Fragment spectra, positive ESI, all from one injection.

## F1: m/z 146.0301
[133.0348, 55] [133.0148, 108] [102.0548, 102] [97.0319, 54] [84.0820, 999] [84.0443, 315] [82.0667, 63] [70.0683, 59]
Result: Fragments with one fitting formula: 82.0667 C5H8N+. Retention 15 s.

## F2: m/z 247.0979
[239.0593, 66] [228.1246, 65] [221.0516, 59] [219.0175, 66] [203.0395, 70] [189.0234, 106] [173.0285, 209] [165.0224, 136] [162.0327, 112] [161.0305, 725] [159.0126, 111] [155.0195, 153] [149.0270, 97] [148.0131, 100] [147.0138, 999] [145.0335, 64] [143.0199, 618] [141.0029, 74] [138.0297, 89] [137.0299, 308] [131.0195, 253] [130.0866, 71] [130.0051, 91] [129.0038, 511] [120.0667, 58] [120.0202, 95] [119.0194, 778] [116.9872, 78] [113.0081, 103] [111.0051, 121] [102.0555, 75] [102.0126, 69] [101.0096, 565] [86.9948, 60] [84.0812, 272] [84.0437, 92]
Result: Fragments with one fitting formula: 102.0555 C4H8NO2+, 84.0812 C5H10N+. Retention 15 s.

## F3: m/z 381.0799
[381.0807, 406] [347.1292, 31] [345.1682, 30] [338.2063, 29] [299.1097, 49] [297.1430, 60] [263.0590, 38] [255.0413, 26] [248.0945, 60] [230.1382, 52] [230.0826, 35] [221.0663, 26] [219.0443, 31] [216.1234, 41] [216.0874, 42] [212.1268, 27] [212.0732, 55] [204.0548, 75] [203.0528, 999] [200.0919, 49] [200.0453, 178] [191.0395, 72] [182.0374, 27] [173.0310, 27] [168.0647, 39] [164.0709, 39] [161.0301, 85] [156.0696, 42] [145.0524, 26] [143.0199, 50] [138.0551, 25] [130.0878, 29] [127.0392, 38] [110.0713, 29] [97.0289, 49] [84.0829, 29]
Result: Candidate ion formulas, none certain: C13H21N2O7S2+ (96% of fragment height). Retention 15 s.

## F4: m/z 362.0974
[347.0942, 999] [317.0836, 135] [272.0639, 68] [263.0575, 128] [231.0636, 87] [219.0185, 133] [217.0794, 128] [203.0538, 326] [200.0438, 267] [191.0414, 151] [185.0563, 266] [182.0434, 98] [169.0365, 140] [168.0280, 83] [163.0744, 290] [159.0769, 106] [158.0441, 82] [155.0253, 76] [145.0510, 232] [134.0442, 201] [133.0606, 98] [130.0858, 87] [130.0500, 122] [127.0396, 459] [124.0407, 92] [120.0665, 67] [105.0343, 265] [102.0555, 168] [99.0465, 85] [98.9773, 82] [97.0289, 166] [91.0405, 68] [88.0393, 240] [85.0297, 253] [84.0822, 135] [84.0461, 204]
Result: Losses from the precursor: C6H10O5 to 200.0438. Fragments with one fitting formula: 102.0555 C4H8NO2+, 88.0393 C3H6NO2+, 85.0297 C4H5O2+, 84.0822 C5H10N+, 84.0461 C4H6NO+. Retention 19 s.

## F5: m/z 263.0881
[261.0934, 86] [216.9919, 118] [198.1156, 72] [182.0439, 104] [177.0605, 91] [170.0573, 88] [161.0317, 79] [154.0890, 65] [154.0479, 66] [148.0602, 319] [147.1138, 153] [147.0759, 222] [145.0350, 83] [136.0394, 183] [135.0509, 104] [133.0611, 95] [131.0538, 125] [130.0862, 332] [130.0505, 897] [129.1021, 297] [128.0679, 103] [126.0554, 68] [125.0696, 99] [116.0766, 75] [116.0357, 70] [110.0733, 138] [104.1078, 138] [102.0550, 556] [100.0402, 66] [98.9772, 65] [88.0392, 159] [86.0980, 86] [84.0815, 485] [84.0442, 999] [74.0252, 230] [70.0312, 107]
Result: Best ion formula, uncertain: C9H15N2O7+. (p = 0.53). Retention 20 s.
Structure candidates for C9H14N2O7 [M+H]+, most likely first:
  Asp-Glu, NC(CC(=O)O)C(=O)NC(CCC(=O)O)C(=O)O 14%
  beta-Asp-Glu, NC(CC(=O)NC(CCC(=O)O)C(=O)O)C(=O)O 9%
  Glutamylaspartate, NC(CCC(=O)NC(CC(=O)O)C(=O)O)C(=O)O 7%
  NC(CCC(=O)O)C(=O)NC(CC(=O)O)C(=O)O 7%
  something else 63%
Peak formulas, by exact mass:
  182.0439 C8H8NO4+ loss of CH7NO3
  148.0602 C5H10NO4+ loss of C4H5NO3
  147.1138 C6H15N2O2+ loss of C3O5
  147.0759 C5H11N2O3+ loss of C4H4O4
  136.0394 C7H6NO2+ loss of C2H9NO5
  133.0611 C4H9N2O3+ loss of C5H6O4
  130.0862 C6H12NO2+ loss of C3H3NO5
  130.0505 C5H8NO3+ loss of C4H7NO4
  129.1021 C6H13N2O+ loss of C3H2O6
  126.0554 C6H8NO2+ loss of C3H7NO5
  125.0696 C6H9N2O+ loss of C3H6O6
  116.0357 C4H6NO3+ loss of C5H9NO4
  102.0550 C4H8NO2+ loss of C5H7NO5
  100.0402 C4H6NO2+ loss of C5H9NO5
  88.0392 C3H6NO2+ loss of C6H9NO5
  86.0980 C5H12N+ loss of C4H3NO7
  84.0815 C5H10N+ loss of C4H5NO7
  84.0442 C4H6NO+ loss of C5H9NO6
  74.0252 C2H4NO2+ loss of C7H11NO5

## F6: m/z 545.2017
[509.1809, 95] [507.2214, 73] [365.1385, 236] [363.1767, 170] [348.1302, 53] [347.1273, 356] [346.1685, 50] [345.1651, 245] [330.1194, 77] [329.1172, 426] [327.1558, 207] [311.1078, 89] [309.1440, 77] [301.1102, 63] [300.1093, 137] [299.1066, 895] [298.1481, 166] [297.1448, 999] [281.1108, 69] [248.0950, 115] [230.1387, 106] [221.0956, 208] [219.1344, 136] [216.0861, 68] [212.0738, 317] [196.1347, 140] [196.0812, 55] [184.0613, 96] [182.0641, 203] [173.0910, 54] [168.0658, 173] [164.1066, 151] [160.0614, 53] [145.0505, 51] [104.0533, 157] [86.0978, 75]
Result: Losses from the precursor: C6H12O6 to 365.1385, C12H20O10 to 221.0956. Fragments with one fitting formula: 86.0978 C5H12N+. Retention 22 s.

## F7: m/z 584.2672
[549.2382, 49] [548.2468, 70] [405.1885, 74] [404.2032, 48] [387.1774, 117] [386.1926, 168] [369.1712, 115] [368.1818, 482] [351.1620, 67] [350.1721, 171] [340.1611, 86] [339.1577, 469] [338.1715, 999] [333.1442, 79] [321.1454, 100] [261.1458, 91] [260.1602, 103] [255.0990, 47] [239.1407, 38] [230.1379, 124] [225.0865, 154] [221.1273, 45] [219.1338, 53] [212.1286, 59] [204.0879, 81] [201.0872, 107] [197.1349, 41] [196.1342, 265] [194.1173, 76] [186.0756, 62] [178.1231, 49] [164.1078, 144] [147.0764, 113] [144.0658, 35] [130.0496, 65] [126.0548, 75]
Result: Losses from the precursor: C12H20O10 to 260.1602. Retention 23 s.

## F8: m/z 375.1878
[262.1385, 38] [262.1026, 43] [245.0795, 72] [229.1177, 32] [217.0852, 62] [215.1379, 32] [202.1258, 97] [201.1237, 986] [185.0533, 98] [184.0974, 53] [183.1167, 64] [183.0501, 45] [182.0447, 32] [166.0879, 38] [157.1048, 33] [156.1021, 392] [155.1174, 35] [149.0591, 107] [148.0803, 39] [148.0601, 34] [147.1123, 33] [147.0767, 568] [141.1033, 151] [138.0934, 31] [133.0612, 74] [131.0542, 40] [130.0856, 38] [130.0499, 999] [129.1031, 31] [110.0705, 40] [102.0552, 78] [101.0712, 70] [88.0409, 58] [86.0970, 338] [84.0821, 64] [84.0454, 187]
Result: Tentatively Asp-Ile-Gln, CCC(C)C(NC(=O)C(N)CC(=O)O)C(=O)NC(CCC(N)=O)C(=O)O or a related isomer (C15H26N4O7, [M+H]+). (p = 0.51). Retention 26 s.
Structure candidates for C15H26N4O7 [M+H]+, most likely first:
  Asp-Ile-Gln, CCC(C)C(NC(=O)C(N)CC(=O)O)C(=O)NC(CCC(N)=O)C(=O)O 37%
  something else 63%
Peak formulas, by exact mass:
  262.1026 C9H16N3O6+ loss of C6H11NO
  217.0852 C13H13O3+ loss of C2H14N4O4
  201.1237 C9H17N2O3+ loss of C6H10N2O4
  184.0974 C9H14NO3+ loss of C6H13N3O4
  156.1021 C8H14NO2+
  149.0591 C9H9O2+
  147.0767 C5H11N2O3+
  141.1033 C7H13N2O+
  133.0612 C4H9N2O3+
  130.0499 C5H8NO3+
  102.0552 C4H8NO2+
  101.0712 C4H9N2O+
  88.0409 C3H6NO2+
  86.0970 C5H12N+
  84.0821 C5H10N+
  84.0454 C4H6NO+

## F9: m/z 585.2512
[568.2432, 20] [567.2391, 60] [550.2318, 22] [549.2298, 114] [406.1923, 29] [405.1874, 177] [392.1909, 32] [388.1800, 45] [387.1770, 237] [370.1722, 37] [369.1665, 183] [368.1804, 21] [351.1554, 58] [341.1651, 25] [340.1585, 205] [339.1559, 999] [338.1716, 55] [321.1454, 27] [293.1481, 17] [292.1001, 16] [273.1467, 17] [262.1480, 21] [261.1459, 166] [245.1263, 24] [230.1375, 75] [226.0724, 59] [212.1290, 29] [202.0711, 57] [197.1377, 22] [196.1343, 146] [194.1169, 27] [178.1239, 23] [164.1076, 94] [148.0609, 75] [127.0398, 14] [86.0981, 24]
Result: Losses from the precursor: 2 H2O to 549.2298, C6H12O6 to 405.1874, C12H20O10 to 261.1459. Candidate ion formulas, none certain: C23H41N2O15+ (100% of fragment height). Retention 26 s.

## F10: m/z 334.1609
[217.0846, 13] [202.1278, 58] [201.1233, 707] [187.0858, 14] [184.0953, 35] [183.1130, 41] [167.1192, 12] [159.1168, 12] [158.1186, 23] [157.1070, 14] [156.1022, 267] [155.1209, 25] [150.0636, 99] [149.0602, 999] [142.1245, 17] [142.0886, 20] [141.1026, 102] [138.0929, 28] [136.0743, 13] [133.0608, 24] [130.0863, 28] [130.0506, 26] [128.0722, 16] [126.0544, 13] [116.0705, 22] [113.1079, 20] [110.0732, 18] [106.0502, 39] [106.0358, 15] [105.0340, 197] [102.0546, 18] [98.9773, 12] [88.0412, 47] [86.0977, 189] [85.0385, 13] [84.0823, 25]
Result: Likely formula C13H23N3O7 ([M+H]+, ion C13H24N3O7+). A better scan would help confirm this. (p = 0.83). Retention 26 s.
Peak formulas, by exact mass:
  201.1233 C9H17N2O3+ loss of C4H7NO4
  183.1130 C9H15N2O2+ loss of C4H9NO5
  156.1022 C8H14NO2+ loss of C5H10N2O5
  149.0602 C9H9O2+ loss of C4H15N3O5
  141.1026 C7H13N2O+ loss of C6H11NO6
  105.0340 C7H5O+
  88.0412 C3H6NO2+
  86.0977 C5H12N+

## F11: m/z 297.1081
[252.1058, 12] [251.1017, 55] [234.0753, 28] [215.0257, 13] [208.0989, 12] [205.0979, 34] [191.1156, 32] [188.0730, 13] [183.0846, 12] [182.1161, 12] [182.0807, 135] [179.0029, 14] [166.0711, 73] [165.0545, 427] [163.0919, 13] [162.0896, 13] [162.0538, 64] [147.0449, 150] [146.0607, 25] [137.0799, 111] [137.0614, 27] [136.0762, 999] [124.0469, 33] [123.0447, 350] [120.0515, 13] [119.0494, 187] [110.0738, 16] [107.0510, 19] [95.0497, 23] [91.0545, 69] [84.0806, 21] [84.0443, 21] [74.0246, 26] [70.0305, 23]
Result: Tentatively NC(CC(=O)NC(Cc1ccc(O)cc1)C(=O)O)C(=O)O (C13H16N2O6, [M+H]+). (p = 0.61). Retention 29 s.
Structure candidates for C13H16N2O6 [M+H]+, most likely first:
  NC(CC(=O)NC(Cc1ccc(O)cc1)C(=O)O)C(=O)O 61%
  Aspartyltyrosine, NC(CC(=O)O)C(=O)NC(Cc1ccc(O)cc1)C(=O)O 12%
  NC(CC(=O)OC(=O)C(N)Cc1ccc(O)cc1)C(=O)O 3%
  something else 24%
Peak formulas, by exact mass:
  251.1017 C12H15N2O4+ loss of CH2O2
  182.0807 C9H12NO3+ loss of C4H5NO3
  166.0711 C5H12NO5+ loss of C8H5NO
  165.0545 C9H9O3+ loss of C4H8N2O3
  162.0538 C9H8NO2+ loss of C4H9NO4
  147.0449 C9H7O2+ loss of C4H10N2O4
  136.0762 C8H10NO+ loss of C5H7NO5
  123.0447 C7H7O2+ loss of C6H10N2O4
  119.0494 C8H7O+ loss of C5H10N2O5
  91.0545 C7H7+

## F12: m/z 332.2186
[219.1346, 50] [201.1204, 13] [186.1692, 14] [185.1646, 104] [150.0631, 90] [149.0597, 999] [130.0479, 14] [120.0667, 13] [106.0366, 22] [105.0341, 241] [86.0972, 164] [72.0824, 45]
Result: Likely formula C15H29N3O5 ([M+H]+, ion C15H30N3O5+). A better scan would help confirm this. (p = 0.92). Retention 50 s.
Peak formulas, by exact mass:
  219.1346 C9H19N2O4+ loss of C6H11NO
  185.1646 C10H21N2O+ loss of C5H9NO4
  149.0597 C9H9O2+ loss of C6H21N3O3
  105.0341 C7H5O+
  86.0972 C5H12N+
  72.0824 C4H10N+

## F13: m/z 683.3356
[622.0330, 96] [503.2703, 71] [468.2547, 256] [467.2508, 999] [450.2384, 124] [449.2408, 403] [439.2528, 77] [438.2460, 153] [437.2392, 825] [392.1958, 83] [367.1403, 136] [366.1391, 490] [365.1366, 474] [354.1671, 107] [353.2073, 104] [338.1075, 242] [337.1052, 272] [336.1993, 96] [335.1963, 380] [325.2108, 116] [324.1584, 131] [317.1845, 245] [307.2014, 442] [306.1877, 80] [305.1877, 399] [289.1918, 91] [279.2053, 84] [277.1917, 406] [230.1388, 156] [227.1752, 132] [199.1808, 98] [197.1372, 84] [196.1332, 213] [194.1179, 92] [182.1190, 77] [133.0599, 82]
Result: Candidate ion formulas, none certain: C40H47N2O8+ (100% of fragment height). Retention 54 s.

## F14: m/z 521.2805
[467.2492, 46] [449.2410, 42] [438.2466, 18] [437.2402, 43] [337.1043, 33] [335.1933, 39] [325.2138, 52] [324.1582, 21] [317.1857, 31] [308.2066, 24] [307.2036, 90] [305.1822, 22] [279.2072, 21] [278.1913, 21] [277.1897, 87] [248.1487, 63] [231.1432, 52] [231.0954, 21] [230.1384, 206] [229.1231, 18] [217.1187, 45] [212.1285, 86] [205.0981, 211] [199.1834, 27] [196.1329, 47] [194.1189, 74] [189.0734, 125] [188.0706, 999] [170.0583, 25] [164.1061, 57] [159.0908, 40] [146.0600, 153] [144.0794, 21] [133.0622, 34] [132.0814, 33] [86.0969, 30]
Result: Likely formula C22H40N4O10 ([M+H]+, ion C22H41N4O10+). Likely class: Carboxylic acids and derivatives. A better scan would help confirm this. (p = 0.85). Retention 56 s.
Peak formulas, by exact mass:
  467.2492 C22H35N4O7+ loss of 3 H2O
  325.2138 C17H29N2O4+ loss of C5H12N2O6
  307.2036 C17H27N2O3+
  248.1487 C11H22NO5+
  230.1384 C11H20NO4+
  217.1187 C9H17N2O4+
  212.1285 C11H18NO3+
  205.0981 C11H13N2O2+
  196.1329 C11H18NO2+
  194.1189 C11H16NO2+
  188.0706 C11H10NO2+
  146.0600 C9H8NO+

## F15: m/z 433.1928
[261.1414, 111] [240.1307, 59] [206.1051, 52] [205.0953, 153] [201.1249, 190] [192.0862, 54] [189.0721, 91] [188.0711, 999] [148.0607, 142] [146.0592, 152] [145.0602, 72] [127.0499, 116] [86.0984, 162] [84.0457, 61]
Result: Likely formula C17H28N4O9 ([M+H]+, ion C17H29N4O9+). A better scan would help confirm this. (p = 0.82). Retention 57 s.
Structure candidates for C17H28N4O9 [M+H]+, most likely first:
  CC(C)CC(NC(=O)C(CC(=O)O)NC(=O)CN)C(=O)NC(CCC(=O)O)C(=O)O (in silico) 12%
  something else 88%
Peak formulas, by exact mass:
  201.1249 C9H17N2O3+
  192.0862 C7H14NO5+
  188.0711 C11H10NO2+
  148.0607 C5H10NO4+
  145.0602 C5H9N2O3+
  127.0499 C5H7N2O2+
  86.0984 C5H12N+
  84.0457 C4H6NO+

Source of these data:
Organism: Homo sapiens
Mass spectrometer: maXis
Preparation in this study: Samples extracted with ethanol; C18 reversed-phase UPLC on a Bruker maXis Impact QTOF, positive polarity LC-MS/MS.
This injection: material: feces; method: C18 RP-UPLC maXis Impact positive mode; clinical group: healthy late preterm infant
Repository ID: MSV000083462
